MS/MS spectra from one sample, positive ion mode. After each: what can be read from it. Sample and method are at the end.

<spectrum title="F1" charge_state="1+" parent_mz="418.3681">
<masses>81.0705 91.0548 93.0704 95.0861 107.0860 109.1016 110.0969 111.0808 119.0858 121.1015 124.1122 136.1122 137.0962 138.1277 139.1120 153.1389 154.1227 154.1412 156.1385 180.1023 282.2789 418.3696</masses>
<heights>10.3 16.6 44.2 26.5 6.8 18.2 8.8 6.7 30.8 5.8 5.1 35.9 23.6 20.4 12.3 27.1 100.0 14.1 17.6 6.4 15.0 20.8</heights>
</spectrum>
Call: Ion formula probably C27H48NO2+. Observed at 692 s.
Annotated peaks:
- 418.3696 precursor
- 180.1023 C10H14NO2+
- 156.1385 C9H18NO+
- 154.1227 C9H16NO+
- 139.1120 C9H15O+
- 138.1277 C9H16N+
- 137.0962 C9H13O+
- 136.1122 C9H14N+
- 124.1122 C8H14N+
- 121.1015 C9H13+
- 119.0858 C9H11+
- 111.0808 C7H11O+
- 110.0969 C7H12N+
- 109.1016 C8H13+
- 107.0860 C8H11+
- 95.0861 C7H11+
- 93.0704 C7H9+
- 91.0548 C7H7+
- 81.0705 C6H9+

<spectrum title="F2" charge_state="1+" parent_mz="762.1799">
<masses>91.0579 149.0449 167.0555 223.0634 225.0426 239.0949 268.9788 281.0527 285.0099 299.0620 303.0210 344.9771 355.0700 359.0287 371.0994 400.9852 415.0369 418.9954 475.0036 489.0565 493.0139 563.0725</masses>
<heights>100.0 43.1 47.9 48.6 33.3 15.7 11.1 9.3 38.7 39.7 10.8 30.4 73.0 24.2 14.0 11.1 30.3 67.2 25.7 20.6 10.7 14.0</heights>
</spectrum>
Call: Likely siloxane background ion. Observed at 713 s.

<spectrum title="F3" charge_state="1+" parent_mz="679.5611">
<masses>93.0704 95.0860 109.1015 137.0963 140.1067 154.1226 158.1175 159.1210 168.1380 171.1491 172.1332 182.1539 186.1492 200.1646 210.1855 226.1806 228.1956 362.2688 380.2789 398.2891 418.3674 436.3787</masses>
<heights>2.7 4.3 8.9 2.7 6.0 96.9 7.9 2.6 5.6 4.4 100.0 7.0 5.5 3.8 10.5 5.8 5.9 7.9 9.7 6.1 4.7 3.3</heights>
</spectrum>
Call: By mass alone: 172.1332 C9H18NO2+, 154.1226 C9H16NO+, 109.1015 C8H13+. Observed at 686 s.

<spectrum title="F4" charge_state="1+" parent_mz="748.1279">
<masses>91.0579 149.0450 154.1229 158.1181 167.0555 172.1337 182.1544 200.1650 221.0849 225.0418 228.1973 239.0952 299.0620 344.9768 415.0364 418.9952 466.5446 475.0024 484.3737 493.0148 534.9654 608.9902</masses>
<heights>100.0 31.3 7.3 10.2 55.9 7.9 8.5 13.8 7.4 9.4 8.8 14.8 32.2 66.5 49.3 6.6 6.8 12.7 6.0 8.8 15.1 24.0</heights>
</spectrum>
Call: Likely siloxane background ion. Observed at 702 s.

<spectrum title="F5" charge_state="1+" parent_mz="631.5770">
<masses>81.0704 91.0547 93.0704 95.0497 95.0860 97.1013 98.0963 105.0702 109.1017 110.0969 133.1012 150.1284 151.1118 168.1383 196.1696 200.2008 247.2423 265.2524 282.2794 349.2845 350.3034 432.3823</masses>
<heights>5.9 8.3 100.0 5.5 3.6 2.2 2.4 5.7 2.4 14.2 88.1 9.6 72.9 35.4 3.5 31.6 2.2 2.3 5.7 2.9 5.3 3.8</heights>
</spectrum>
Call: Ranked ion formulas (unconfirmed): C40H75N2O3+ (74% of fragment height). Top candidate: [M+H]+ of C40H74N2O3. If C40H75N2O3+: fragments: 282.2794 C18H36NO+, 200.2008 C12H26NO+, 168.1383 C10H18NO+, 151.1118 C10H15O+, 150.1284 C10H16N+, 133.1012 C10H13+, 110.0969 C7H12N+, 105.0702 C8H9+, 95.0497 C6H7O+, 93.0704 C7H9+, 91.0547 C7H7+, 81.0704 C6H9+. Observed at 711 s.

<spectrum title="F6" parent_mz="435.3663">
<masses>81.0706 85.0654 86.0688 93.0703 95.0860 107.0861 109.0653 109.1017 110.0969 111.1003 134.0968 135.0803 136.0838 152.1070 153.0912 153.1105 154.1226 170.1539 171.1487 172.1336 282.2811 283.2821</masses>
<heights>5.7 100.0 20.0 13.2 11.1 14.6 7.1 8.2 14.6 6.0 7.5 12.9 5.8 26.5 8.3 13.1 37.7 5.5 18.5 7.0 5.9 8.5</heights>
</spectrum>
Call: Ion formula probably C27H48NO3+. What was isolated is the M+1 isotope of that ion. Observed at 694 s.

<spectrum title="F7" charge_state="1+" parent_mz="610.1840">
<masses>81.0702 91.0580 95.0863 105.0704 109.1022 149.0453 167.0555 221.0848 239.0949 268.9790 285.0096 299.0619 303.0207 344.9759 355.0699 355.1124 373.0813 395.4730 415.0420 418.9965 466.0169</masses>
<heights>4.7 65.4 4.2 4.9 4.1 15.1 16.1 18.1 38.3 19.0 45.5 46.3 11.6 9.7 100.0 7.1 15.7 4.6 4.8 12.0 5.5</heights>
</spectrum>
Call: Likely siloxane background ion. Observed at 693 s.

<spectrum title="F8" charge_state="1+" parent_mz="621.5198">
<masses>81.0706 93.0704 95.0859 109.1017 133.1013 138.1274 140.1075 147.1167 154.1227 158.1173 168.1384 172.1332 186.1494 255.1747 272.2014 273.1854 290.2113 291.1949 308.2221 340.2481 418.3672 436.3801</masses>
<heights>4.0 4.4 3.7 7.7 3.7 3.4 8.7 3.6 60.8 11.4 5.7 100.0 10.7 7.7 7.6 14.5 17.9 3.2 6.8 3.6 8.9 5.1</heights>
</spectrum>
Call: Ranked ion formulas (unconfirmed): C37H69N2O5+ (67% of fragment height). By mass alone: 168.1384 C10H18NO+, 154.1227 C9H16NO+, 140.1075 C8H14NO+, 109.1017 C8H13+. Observed at 688 s.

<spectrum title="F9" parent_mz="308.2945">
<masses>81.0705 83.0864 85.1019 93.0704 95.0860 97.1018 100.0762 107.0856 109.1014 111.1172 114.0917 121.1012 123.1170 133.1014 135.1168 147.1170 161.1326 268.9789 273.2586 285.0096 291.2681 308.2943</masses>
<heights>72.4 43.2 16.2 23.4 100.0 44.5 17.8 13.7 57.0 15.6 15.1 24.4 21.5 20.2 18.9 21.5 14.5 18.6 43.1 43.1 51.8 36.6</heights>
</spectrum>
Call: Likely formula C20H37NO ([M+H]+, ion C20H38NO+). Observed at 699 s.
Annotated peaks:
- 308.2943 precursor
- 273.2586 C20H33+ (loss of H2O + NH3)
- 161.1326 C12H17+
- 147.1170 C11H15+
- 135.1168 C10H15+
- 133.1014 C10H13+
- 123.1170 C9H15+
- 121.1012 C9H13+
- 114.0917 C6H12NO+
- 111.1172 C8H15+
- 109.1014 C8H13+
- 107.0856 C8H11+
- 100.0762 C5H10NO+
- 97.1018 C7H13+
- 95.0860 C7H11+
- 93.0704 C7H9+
- 85.1019 C6H13+
- 83.0864 C6H11+
- 81.0705 C6H9+

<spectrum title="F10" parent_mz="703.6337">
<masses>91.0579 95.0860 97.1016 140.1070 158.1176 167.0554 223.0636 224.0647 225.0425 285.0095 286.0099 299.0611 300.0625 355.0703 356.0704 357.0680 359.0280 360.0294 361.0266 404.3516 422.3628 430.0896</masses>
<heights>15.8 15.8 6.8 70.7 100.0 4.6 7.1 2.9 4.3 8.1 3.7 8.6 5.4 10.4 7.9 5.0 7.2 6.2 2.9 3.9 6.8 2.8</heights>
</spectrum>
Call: By mass alone: 158.1176 C8H16NO2+, 140.1070 C8H14NO+, 97.1016 C7H13+, 95.0860 C7H11+. Observed at 713 s.

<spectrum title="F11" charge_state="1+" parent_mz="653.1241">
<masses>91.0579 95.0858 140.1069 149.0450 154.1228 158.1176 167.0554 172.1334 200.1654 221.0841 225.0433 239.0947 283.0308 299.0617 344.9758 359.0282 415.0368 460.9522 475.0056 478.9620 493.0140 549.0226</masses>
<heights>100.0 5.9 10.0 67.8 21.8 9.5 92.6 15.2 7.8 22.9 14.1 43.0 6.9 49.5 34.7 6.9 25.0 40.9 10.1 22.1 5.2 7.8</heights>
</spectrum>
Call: Likely siloxane background ion. Observed at 690 s.

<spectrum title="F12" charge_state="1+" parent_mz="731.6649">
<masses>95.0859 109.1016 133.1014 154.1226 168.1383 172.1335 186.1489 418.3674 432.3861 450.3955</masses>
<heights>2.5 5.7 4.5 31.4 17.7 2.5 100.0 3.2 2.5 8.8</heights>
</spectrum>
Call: Ranked ion formulas (unconfirmed): C46H87N2O4+ (77% of fragment height). By mass alone: 168.1383 C10H18NO+, 154.1226 C9H16NO+, 109.1016 C8H13+. Observed at 705 s.

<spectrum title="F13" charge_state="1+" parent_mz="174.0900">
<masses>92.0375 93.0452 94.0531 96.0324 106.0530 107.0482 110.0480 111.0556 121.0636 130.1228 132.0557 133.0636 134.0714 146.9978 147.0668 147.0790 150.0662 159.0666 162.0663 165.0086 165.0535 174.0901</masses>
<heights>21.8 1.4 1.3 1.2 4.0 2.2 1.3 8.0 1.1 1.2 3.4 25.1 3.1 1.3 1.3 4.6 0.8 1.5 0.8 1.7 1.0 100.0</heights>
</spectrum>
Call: Losses from the precursor: HCN to 147.0790. By mass alone: 159.0666 C8H7N4+, 147.0668 C7H7N4+, 134.0714 C7H8N3+, 132.0557 C7H6N3+. Observed at 693 s.

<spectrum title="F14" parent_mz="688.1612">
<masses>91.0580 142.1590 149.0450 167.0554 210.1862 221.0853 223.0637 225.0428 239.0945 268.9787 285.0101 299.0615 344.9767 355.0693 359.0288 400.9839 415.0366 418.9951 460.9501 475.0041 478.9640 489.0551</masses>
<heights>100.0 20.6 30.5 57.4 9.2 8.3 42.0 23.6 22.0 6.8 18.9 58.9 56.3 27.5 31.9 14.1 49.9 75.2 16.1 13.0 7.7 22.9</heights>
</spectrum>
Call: Likely siloxane background ion. Observed at 690 s.

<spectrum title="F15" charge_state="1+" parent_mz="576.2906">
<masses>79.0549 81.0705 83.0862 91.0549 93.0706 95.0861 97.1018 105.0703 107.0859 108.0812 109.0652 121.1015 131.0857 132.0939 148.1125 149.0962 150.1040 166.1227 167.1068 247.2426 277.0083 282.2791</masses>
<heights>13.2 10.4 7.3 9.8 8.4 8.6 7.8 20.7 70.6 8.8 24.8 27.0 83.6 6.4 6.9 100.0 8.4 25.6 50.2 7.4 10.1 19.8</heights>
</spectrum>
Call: Ranked ion formulas (unconfirmed): C29H42N3O9+ (92% of fragment height). By mass alone: 166.1227 C10H16NO+, 149.0962 C10H13O+, 148.1125 C10H14N+, 131.0857 C10H11+, 121.1015 C9H13+, 109.0652 C7H9O+, 108.0812 C7H10N+, 107.0859 C8H11+, 105.0703 C8H9+, 97.1018 C7H13+, 95.0861 C7H11+, 93.0706 C7H9+, 91.0549 C7H7+, 83.0862 C6H11+, 81.0705 C6H9+, 79.0549 C6H7+. Observed at 703 s.

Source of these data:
Source given for the study: environmental samples
Mass spectrometer: Q Exactive
Preparation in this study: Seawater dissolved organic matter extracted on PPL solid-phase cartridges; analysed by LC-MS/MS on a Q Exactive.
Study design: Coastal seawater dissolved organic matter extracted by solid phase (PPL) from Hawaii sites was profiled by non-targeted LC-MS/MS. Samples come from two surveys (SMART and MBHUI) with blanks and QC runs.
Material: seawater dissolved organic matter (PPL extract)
Extract: PPL solid phase extraction
Setting: coastal survey (MBHUI)
Project: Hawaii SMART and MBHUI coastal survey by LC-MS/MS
Tags: DOM, Hawaii, Non-targeted LC-MS/MS
Accession: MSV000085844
